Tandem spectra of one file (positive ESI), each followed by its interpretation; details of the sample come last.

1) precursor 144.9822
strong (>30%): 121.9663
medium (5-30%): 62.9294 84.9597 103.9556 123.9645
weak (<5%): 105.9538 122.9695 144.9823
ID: Likely inorganic or metal-containing ion. tR 154 s.

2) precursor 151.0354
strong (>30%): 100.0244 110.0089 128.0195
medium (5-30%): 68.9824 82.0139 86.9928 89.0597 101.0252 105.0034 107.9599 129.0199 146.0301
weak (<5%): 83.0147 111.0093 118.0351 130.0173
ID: Reads as magnesium adduct ion (MgC5H7N2O2+). tR 157 s.

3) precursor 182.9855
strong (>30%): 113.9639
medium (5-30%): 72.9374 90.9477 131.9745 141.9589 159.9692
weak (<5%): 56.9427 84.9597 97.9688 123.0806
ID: Likely inorganic or metal-containing ion. tR 159 s.

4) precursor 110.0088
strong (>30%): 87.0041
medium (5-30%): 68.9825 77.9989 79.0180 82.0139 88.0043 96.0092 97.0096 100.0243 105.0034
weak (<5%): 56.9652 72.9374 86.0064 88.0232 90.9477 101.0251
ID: Reads as magnesium adduct ion (MgC3H4NO2+). tR 161 s.

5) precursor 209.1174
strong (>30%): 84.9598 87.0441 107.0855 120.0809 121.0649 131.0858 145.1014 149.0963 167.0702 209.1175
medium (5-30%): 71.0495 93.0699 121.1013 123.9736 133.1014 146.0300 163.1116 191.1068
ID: Losses from the precursor: H2O to 191.1068, C3H6 to 167.0702, C2H4O2 to 149.0963, CH2O2 + H2O to 145.1014. Small ions: 163.1116 C11H15O+, 149.0963 C10H13O+, 145.1014 C11H13+, 133.1014 C10H13+, 131.0858 C10H11+, 121.1013 C9H13+, 121.0649 C8H9O+, 107.0855 C8H11+, 93.0699 C7H9+, 87.0441 C4H7O2+, 71.0495 C4H7O+. tR 162 s.

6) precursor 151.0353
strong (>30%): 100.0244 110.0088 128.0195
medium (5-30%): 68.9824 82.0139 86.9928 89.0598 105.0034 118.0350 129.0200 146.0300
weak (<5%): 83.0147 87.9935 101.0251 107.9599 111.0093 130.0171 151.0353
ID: Reads as magnesium adduct ion (MgC5H7N2O2+). tR 168 s.

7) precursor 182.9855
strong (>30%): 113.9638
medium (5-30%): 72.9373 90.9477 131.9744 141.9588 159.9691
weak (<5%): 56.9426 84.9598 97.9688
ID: Likely inorganic or metal-containing ion. tR 170 s.

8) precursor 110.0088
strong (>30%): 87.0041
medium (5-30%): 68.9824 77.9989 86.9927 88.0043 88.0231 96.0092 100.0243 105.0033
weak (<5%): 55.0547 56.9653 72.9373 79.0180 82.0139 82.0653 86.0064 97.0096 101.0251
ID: Reads as magnesium adduct ion (MgC3H4NO2+). tR 173 s.

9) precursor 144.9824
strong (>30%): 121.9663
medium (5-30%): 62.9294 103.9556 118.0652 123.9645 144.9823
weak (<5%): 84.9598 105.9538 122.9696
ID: Likely inorganic or metal-containing ion. tR 176 s.

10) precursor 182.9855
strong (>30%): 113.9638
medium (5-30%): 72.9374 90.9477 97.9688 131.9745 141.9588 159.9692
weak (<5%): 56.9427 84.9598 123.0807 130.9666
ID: Likely inorganic or metal-containing ion. tR 181 s.

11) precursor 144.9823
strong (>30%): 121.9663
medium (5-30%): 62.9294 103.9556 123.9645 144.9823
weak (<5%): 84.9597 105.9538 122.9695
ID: Likely inorganic or metal-containing ion. tR 187 s.

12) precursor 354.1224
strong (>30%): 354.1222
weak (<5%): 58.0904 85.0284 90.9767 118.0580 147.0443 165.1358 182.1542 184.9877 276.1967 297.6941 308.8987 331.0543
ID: The ion is C17H18FN3NaO3+. This ion alone may not settle the call. tR 187 s.

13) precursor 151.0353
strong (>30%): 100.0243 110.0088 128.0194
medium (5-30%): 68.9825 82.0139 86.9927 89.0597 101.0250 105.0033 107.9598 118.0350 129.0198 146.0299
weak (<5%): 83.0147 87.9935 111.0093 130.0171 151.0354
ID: Reads as magnesium adduct ion (MgC5H7N2O2+). tR 191 s.

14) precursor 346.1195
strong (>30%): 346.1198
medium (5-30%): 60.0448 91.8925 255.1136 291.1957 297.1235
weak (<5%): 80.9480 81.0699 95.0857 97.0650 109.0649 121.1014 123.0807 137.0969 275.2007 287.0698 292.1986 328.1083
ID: Tentatively 3-oxociprofloxacin, O=C1CN(c2cc3c(cc2F)c(=O)c(C(=O)O)cn3C2CC2)CCN1 (C17H16FN3O4, [M+H]+). Likely class: Quinolines and derivatives. This scan alone may not settle the call. tR 201 s.
Chance of each structure for C17H16FN3O4 [M+H]+: 3-oxociprofloxacin, O=C1CN(c2cc3c(cc2F)c(=O)c(C(=O)O)cn3C2CC2)CCN1 0.65; none of these 0.35
Peak formulas, by exact mass: 60.0448 C2H6NO+; 81.0699 C6H9+; 95.0857 C7H11+; 97.0650 C6H9O+; 109.0649 C7H9O+; 121.1014 C9H13+; 287.0698 C14H10FN3O3+•; 297.1235 C17H17N2O3+ (loss of FNO); 346.1198 precursor

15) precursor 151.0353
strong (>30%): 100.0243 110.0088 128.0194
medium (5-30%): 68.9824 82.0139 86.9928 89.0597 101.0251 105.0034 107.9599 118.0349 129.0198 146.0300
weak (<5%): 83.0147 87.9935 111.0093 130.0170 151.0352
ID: Reads as magnesium adduct ion (MgC5H7N2O2+). tR 201 s.

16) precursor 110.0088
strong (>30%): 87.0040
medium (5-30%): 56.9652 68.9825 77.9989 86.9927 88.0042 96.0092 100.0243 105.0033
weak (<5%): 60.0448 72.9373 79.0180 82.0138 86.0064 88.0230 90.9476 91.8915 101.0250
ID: Reads as magnesium adduct ion (MgC3H4NO2+). tR 207 s.

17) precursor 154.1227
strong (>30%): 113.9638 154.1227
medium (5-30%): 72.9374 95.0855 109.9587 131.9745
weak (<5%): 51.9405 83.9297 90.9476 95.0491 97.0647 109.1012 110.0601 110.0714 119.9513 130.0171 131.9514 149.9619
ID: Likely inorganic or metal-containing ion. tR 207 s.

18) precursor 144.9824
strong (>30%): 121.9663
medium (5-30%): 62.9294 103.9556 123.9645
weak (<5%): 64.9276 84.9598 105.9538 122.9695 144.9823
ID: Likely inorganic or metal-containing ion. tR 208 s.

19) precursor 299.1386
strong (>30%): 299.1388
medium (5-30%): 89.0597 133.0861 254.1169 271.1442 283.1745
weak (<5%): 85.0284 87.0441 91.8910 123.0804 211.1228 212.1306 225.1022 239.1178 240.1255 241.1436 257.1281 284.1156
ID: Likely formula C17H18N2O3 ([M+H]+, ion C17H19N2O3+). tR 218 s.
Peak formulas, by exact mass: 85.0284 C4H5O2+; 87.0441 C4H7O2+; 123.0804 C8H11O+; 211.1228 C14H15N2+ (loss of C3H4O3); 212.1306 C14H16N2+•; 225.1022 C14H13N2O+ (loss of C3H6O2); 239.1178 C15H15N2O+ (loss of C2H4O2); 240.1255 C15H16N2O+•; 254.1169 C16H16NO2+ (loss of CH3NO); 257.1281 C15H17N2O2+ (loss of C2H2O); 271.1442 C16H19N2O2+ (loss of CO); 284.1156 C16H16N2O3+•; 299.1388 precursor

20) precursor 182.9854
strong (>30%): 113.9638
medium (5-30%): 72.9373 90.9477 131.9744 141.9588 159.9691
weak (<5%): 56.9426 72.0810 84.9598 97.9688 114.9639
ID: Likely inorganic or metal-containing ion. tR 218 s.

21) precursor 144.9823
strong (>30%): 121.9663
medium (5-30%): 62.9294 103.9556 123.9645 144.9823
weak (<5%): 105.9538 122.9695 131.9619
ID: Likely inorganic or metal-containing ion. tR 219 s.

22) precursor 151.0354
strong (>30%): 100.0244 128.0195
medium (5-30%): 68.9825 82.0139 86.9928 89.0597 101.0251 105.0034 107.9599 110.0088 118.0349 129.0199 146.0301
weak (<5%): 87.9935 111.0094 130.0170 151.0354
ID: Reads as magnesium adduct ion (MgC5H7N2O2+). tR 224 s.

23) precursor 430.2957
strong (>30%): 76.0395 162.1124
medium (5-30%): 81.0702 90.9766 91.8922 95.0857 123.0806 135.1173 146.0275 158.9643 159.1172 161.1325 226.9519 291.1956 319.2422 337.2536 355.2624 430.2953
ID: Tentative composition C26H40NO4+. Likely class: Steroids and steroid derivatives. This scan alone may not settle the call. tR 228 s.
Peak formulas, by exact mass: 76.0395 C2H6NO2+; 81.0702 C6H9+; 95.0857 C7H11+; 123.0806 C8H11O+; 135.1173 C10H15+; 159.1172 C12H15+; 161.1325 C12H17+; 162.1124 C7H16NO3+; 291.1956 C18H27O3+; 319.2422 C24H31+; 337.2536 C24H33O+ (loss of C2H7NO3); 355.2624 C24H35O2+ (loss of C2H5NO2); 430.2953 precursor

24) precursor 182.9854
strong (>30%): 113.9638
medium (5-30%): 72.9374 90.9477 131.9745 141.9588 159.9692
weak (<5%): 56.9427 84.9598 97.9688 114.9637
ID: Likely inorganic or metal-containing ion. tR 229 s.

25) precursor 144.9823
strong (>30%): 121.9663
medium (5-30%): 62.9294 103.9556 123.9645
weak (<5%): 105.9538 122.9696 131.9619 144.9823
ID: Likely inorganic or metal-containing ion. tR 231 s.

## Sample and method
Organism or sample type: Homo sapiens
MS platform: Q Exactive
Preparation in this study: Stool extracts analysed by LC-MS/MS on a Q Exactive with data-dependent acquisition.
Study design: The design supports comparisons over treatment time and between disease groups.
Clinical group: Crohn's disease
Time: week 2
Material: feces
Project: Untargeted Metabolomics Samples UCSD
